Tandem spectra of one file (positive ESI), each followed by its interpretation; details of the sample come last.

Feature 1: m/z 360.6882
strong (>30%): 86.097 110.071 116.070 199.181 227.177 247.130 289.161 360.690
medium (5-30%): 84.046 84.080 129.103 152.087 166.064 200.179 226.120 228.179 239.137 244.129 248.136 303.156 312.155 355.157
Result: By mass alone: 116.070 C5H10NO2+, 110.071 C5H8N3+, 86.097 C5H12N+, 84.046 C4H6NO+. Possible markers: 110.071 (histidine immonium), 86.097 (leucine or isoleucine immonium). No formula scored well. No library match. Eluted at 1.4 min.

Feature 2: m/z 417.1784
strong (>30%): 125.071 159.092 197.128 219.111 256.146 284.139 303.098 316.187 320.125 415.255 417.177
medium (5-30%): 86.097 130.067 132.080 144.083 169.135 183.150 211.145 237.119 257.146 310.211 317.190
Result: Likely O=C(O)CC(NC(=O)C(Cc1c[nH]c2ccccc12)NC(=O)C1CCCN1)C(=O)O or a close isomer (C20H24N4O6, [M+H]+). Confidence 0.77. Eluted at 1.7 min.
Candidates for C20H24N4O6 [M+H]+, with the chance of each: O=C(O)CC(NC(=O)C(Cc1c[nH]c2ccccc12)NC(=O)C1CCCN1)C(=O)O 77%; none of these 23%
Peak formulas, by exact mass: m/z 417.177 C20H25N4O6+ precursor; m/z 320.125 C15H18N3O5+ (C5H7NO lost); m/z 303.098 C15H15N2O5+ (C5H10N2O lost); m/z 284.139 C16H18N3O2+ (C4H7NO4 lost); m/z 256.146 C15H18N3O+ (C5H7NO5 lost); m/z 237.119 C7H17N4O5+ (C13H8O lost); m/z 211.145 C11H19N2O2+; m/z 197.128 C10H17N2O2+; m/z 183.150 C10H19N2O+; m/z 169.135 C9H17N2O+; m/z 159.092 C10H11N2+; m/z 125.071 C6H9N2O+; m/z 86.097 C5H12N+

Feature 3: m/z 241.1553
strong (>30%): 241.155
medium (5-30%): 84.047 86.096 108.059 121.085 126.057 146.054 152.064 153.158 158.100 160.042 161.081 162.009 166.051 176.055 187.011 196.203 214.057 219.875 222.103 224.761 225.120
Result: Ion formula probably C12H21N2O3+. This scan alone may not settle the call. Eluted at 1.8 min.

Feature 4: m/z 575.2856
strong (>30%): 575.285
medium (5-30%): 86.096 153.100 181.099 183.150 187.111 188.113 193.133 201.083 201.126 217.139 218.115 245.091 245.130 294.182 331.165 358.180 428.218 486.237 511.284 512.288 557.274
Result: Ion formula probably C27H39N6O8+. This scan alone may not settle the call. Confidence 0.88. Eluted at 1.7 min.
Peak formulas, by exact mass: m/z 575.285 C27H39N6O8+ precursor; m/z 557.274 C27H37N6O7+ (H2O lost); m/z 486.237 C24H32N5O6+ (C3H7NO2 lost); m/z 294.182 C15H24N3O3+; m/z 245.130 C14H17N2O2+; m/z 218.115 C8H16N3O4+; m/z 201.126 C12H15N3+•; m/z 187.111 C11H13N3+•; m/z 183.150 C10H19N2O+; m/z 86.096 C5H12N+

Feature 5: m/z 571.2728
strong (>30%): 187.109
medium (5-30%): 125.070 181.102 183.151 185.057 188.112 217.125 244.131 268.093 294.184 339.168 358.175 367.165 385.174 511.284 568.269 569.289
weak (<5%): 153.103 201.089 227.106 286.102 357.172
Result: Likely formula C24H38N6O10 ([M+H]+, ion C24H39N6O10+). This scan alone may not settle the call. Confidence 0.72. Eluted at 1.7 min.
Peak formulas, by exact mass: m/z 385.174 C16H25N4O7+ (C8H14N2O3 lost); m/z 268.093 C11H14N3O5+; m/z 244.131 C10H18N3O4+; m/z 187.109 C8H15N2O3+; m/z 181.102 C14H13+; m/z 153.103 C8H13N2O+

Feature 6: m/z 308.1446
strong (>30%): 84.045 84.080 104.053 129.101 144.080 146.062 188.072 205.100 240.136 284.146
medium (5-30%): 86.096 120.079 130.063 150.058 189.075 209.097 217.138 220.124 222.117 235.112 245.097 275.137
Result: By mass alone: 86.096 C5H12N+, 84.045 C4H6NO+. Possible markers: 86.096 (leucine or isoleucine immonium), 84.045 (glutamate or glutamine fragment). No formula scored well. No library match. Eluted at 1.6 min.

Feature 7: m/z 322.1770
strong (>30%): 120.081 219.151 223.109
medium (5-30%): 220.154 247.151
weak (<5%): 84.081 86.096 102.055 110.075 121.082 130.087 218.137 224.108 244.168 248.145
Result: Likely Val-Phe-Gly, CC(C)C(N)C(=O)NC(Cc1ccccc1)C(=O)NCC(=O)O or a close isomer (C16H23N3O4, [M+H]+). Confidence 0.78. Eluted at 1.4 min.
Candidates for C16H23N3O4 [M+H]+, with the chance of each: Val-Phe-Gly, CC(C)C(N)C(=O)NC(Cc1ccccc1)C(=O)NCC(=O)O 78%; none of these 22%
Peak formulas, by exact mass: m/z 223.109 C11H15N2O3+ (C5H9NO lost); m/z 219.151 C13H19N2O+ (C3H5NO3 lost); m/z 120.081 C8H10N+

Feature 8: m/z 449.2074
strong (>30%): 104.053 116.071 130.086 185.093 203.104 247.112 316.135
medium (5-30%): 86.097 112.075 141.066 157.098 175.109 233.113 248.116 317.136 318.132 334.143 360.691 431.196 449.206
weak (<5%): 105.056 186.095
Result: Likely CSCCC(NC(=O)C(NC(=O)C(N)C(C)O)C(C)O)C(=O)N1CCCC1C(=O)O or a close isomer (C18H32N4O7S, [M+H]+). Likely class: Carboxylic acids and derivatives. Confidence 0.78. Eluted at 1.8 min.
Candidates for C18H32N4O7S [M+H]+, with the chance of each: CSCCC(NC(=O)C(NC(=O)C(N)C(C)O)C(C)O)C(=O)N1CCCC1C(=O)O 78%; none of these 22%
Peak formulas, by exact mass: m/z 449.206 C18H33N4O7S+ precursor; m/z 431.196 C18H31N4O6S+ (H2O lost); m/z 318.132 C12H20N3O7+ (C6H13NS lost); m/z 316.135 C13H22N3O4S+ (C5H11NO3 lost); m/z 247.112 C10H19N2O3S+; m/z 233.113 C9H17N2O5+; m/z 203.104 C8H15N2O4+; m/z 185.093 C8H13N2O3+; m/z 175.109 C7H15N2O3+; m/z 157.098 C7H13N2O2+; m/z 141.066 C6H9N2O2+; m/z 130.086 C6H12NO2+; m/z 116.071 C5H10NO2+; m/z 104.053 C4H10NS+; m/z 86.097 C5H12N+

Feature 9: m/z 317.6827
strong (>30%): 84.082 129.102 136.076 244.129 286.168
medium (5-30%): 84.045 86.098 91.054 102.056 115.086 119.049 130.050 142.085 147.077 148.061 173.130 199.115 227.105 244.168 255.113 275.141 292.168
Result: By mass alone: 102.056 C4H8NO2+, 91.054 C7H7+, 86.098 C5H12N+, 84.082 C5H10N+, 84.045 C4H6NO+. Possible markers: 91.054 (benzyl or tropylium), 84.082 (lysine or pipecolate immonium), 84.045 (glutamate or glutamine fragment). No formula scored well. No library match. Eluted at 1.8 min.

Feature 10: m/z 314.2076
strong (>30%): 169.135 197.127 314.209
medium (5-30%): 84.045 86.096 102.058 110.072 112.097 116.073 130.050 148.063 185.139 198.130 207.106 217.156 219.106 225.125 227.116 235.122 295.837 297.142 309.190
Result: Ion formula probably C15H28N3O4+. Confidence 0.57. Eluted at 1.4 min.
Candidates for C15H27N3O4 [M+H]+, with the chance of each: Pro-Val-Val, CC(C)C(NC(=O)C(NC(=O)C1CCCN1)C(C)C)C(=O)O 15%; none of these 85%
Peak formulas, by exact mass: m/z 314.209 C15H28N3O4+ precursor; m/z 235.122 C13H17NO3+•; m/z 227.116 C11H17NO4+•; m/z 225.125 C11H17N2O3+ (C4H11NO lost); m/z 217.156 C10H21N2O3+ (C5H7NO lost); m/z 169.135 C9H17N2O+ (C6H11NO3 lost); m/z 130.050 C5H8NO3+ (C10H20N2O lost); m/z 110.072 C5H8N3+; m/z 86.096 C5H12N+; m/z 84.045 C4H6NO+

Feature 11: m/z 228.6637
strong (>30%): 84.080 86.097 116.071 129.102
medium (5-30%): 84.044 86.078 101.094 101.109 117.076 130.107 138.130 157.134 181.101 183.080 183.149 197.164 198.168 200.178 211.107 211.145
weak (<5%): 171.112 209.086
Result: No formula scored well. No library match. Eluted at 1.7 min.

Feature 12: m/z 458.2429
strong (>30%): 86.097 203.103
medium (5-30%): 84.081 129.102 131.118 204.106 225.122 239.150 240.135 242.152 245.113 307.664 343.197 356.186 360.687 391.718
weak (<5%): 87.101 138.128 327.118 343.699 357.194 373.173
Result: By mass alone: 86.097 C5H12N+, 84.081 C5H10N+. Possible markers: 86.097 (leucine or isoleucine immonium), 84.081 (lysine or pipecolate immonium). No formula scored well. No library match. Eluted at 1.6 min.

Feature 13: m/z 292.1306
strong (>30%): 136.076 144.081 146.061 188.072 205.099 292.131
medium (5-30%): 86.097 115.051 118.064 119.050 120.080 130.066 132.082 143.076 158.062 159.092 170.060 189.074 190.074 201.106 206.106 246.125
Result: Likely NC(CO)C(=O)NC(Cc1c[nH]c2ccccc12)C(=O)O or a close isomer (C14H17N3O4, [M+H]+). Likely class: Carboxylic acids and derivatives. Confidence 0.73. Eluted at 1.4 min.
Candidates for C14H17N3O4 [M+H]+, with the chance of each: NC(CO)C(=O)NC(Cc1c[nH]c2ccccc12)C(=O)O 73%; NC(COC(=O)C(N)Cc1c[nH]c2ccccc12)C(=O)O 4%; none of these 23%
Peak formulas, by exact mass: m/z 292.131 C14H18N3O4+ precursor; m/z 246.125 C13H16N3O2+ (CH2O2 lost); m/z 205.099 C11H13N2O2+ (C3H5NO2 lost); m/z 188.072 C11H10NO2+ (C3H8N2O2 lost); m/z 170.060 C11H8NO+ (C3H10N2O3 lost); m/z 159.092 C10H11N2+ (C4H7NO4 lost); m/z 146.061 C9H8NO+ (C5H10N2O3 lost); m/z 144.081 C10H10N+ (C4H8N2O4 lost); m/z 136.076 C8H10NO+ (C6H8N2O3 lost); m/z 132.082 C9H10N+ (C5H8N2O4 lost); m/z 130.066 C9H8N+ (C5H10N2O4 lost); m/z 119.050 C8H7O+ (C6H11N3O3 lost); m/z 115.051 C4H7N2O2+ (C10H11NO2 lost); m/z 86.097 C5H12N+

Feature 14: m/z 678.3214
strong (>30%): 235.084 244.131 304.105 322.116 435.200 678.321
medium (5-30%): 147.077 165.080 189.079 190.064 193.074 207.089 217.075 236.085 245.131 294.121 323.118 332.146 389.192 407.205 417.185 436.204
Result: Ion formula probably C29H44N9O10+. Confidence 0.84. Eluted at 1.5 min.
Peak formulas, by exact mass: m/z 678.321 C29H44N9O10+ precursor; m/z 417.185 C14H25N8O7+; m/z 235.084 C10H11N4O3+; m/z 207.089 C9H11N4O2+; m/z 193.074 C8H9N4O2+; m/z 190.064 C11H10O3+•; m/z 165.080 C9H11NO2+•; m/z 147.077 C5H11N2O3+

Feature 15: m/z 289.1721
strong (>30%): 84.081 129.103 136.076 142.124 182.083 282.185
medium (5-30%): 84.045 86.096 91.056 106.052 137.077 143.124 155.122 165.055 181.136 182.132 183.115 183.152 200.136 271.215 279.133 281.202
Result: By mass alone: 142.124 C8H16NO+, 86.096 C5H12N+, 84.081 C5H10N+, 84.045 C4H6NO+. Possible markers: 86.096 (leucine or isoleucine immonium), 84.081 (lysine or pipecolate immonium). No formula scored well. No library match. Eluted at 1.6 min.

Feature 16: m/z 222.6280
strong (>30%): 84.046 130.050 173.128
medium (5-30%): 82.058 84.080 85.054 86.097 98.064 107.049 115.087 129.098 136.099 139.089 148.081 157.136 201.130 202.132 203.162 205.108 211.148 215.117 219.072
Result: No formula scored well. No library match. Eluted at 1.5 min.

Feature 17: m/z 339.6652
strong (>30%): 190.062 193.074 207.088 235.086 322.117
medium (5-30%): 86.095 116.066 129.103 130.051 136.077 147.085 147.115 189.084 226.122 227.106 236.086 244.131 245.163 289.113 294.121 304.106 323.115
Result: By mass alone: 136.077 C8H10NO+, 130.051 C5H8NO3+, 129.103 C6H13N2O+. No formula scored well. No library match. Eluted at 1.8 min.

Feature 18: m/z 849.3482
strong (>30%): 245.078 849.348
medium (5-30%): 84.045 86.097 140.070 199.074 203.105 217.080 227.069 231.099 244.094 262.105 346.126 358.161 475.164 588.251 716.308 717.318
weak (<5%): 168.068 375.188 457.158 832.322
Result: Likely formula C33H52N8O18 ([M+H]+, ion C33H53N8O18+). Confidence 0.81. Eluted at 1.6 min.
Peak formulas, by exact mass: m/z 849.348 C33H53N8O18+ precursor; m/z 832.322 C33H50N7O18+ (NH3 lost); m/z 227.069 C10H7N6O+; m/z 203.105 C9H11N6+; m/z 199.074 C9H7N6+; m/z 168.068 C11H8N2+•; m/z 140.070 C5H8N4O+•; m/z 86.097 C5H12N+; m/z 84.045 C4H6NO+

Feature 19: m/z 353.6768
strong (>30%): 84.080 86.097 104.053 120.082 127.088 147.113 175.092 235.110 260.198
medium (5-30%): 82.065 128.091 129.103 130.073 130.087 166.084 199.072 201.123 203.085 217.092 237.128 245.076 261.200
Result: By mass alone: 147.113 C6H15N2O2+, 127.088 C6H11N2O+, 86.097 C5H12N+, 84.080 C5H10N+, 82.065 C5H8N+. Possible markers: 86.097 (leucine or isoleucine immonium), 84.080 (lysine or pipecolate immonium). No formula scored well. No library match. Eluted at 1.4 min.

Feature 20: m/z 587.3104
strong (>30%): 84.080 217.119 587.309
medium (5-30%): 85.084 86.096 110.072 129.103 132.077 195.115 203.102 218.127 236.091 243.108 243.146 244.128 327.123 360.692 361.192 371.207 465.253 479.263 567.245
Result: By mass alone: 84.080 C5H10N+. Possible markers: 84.080 (lysine or pipecolate immonium). No formula scored well. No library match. Eluted at 1.7 min.

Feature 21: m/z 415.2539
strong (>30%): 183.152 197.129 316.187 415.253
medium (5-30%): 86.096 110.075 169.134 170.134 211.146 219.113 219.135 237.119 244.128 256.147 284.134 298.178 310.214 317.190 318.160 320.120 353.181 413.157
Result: By mass alone: 86.096 C5H12N+. Possible markers: 86.096 (leucine or isoleucine immonium). No formula scored well. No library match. Eluted at 1.7 min.

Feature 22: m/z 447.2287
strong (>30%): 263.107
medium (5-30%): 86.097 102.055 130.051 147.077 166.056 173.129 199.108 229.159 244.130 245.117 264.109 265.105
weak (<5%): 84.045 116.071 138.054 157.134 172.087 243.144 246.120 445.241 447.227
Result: Reads as magnesium adduct ion (MgC15H36N4O8Na+). Confidence 0.65. Eluted at 1.5 min.

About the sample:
MS platform: maXis 4G
Study design: Bacterial isolates cultured from American Gut bloom samples on a plate were analysed by direct injection of untreated culture supernatant. The design is a survey of isolates with solvent and plate blanks, without a treatment comparison.
Method: direct injection, maXis 4G
Run type: blank
Project: AMG Bloom Attack untreated supernatant
MassIVE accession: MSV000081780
